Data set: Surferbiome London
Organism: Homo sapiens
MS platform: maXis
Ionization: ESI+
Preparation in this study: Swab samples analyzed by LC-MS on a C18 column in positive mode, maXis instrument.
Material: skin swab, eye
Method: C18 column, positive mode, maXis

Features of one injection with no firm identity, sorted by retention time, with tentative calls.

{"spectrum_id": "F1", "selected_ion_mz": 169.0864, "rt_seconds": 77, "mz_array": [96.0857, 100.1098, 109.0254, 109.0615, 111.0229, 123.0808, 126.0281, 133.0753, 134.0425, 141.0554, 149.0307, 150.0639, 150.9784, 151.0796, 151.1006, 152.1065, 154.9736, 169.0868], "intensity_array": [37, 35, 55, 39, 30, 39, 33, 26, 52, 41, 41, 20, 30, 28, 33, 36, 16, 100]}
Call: Losses from the precursor: C2H4 to 141.0554, CH2O2 to 123.0808. Small ions: 123.0808 C8H11O+.

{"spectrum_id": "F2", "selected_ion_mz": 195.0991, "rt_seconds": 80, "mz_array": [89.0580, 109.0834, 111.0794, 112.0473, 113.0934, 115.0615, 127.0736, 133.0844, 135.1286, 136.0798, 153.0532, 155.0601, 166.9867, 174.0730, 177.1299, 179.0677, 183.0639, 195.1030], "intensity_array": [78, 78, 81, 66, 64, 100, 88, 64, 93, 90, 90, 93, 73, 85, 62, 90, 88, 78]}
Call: Ion formula C9H16NaO3+; adduct and structure open. This ion alone may not settle the call.

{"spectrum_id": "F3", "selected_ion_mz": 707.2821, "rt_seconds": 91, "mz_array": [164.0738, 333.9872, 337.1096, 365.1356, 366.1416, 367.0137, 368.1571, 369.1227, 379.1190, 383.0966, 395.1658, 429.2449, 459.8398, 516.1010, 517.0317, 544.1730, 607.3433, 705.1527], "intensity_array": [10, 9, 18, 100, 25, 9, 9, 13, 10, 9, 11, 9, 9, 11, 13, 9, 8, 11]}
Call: Ion formula probably C40H44NaO10+. This ion alone may not settle the call.
Fragment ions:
- 369.1227: C26H18NaO+
- 383.0966: C17H19O10+
- 395.1658: C18H28NaO8+

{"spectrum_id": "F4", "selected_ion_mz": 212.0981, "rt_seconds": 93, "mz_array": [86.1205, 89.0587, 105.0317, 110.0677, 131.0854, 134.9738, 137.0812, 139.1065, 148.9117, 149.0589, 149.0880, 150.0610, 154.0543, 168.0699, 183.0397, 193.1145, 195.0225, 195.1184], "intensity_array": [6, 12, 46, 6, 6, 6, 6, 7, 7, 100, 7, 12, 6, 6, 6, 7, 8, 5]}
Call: Small ions: 89.0587 C4H9O2+.

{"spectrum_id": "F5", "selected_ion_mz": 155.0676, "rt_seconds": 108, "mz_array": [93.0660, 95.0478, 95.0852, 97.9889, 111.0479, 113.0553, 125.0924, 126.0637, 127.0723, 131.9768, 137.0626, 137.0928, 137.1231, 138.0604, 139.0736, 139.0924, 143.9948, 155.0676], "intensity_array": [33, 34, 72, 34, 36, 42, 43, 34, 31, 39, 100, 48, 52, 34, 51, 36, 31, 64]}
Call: Losses from the precursor: CO to 127.0723, C2H2O to 113.0553.

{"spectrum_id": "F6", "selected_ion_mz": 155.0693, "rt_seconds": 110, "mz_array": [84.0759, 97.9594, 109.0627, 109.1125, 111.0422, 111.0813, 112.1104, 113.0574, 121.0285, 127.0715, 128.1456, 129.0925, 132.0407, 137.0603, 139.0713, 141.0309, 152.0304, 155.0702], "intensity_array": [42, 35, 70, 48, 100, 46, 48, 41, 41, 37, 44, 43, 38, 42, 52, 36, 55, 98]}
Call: Ion formula probably C8H11O3+. A better scan would help confirm this. Much of the strong signal is not assigned to this ion.

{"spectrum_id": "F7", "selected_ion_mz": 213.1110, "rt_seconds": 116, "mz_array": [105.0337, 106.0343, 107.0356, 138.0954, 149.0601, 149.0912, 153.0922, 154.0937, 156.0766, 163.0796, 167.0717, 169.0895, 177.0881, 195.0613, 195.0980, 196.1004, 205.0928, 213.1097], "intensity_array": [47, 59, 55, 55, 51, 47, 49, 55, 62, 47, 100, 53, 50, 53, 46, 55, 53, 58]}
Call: Losses from the precursor: 2 H2O to 177.0881.

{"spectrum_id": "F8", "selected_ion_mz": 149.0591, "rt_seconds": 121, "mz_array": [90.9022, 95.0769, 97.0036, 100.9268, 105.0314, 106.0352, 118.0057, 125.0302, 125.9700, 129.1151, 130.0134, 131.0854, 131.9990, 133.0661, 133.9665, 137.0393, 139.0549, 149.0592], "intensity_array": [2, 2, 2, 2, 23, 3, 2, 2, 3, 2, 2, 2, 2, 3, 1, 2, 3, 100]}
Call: Ion formula probably C9H9O2+. A better scan would help confirm this.
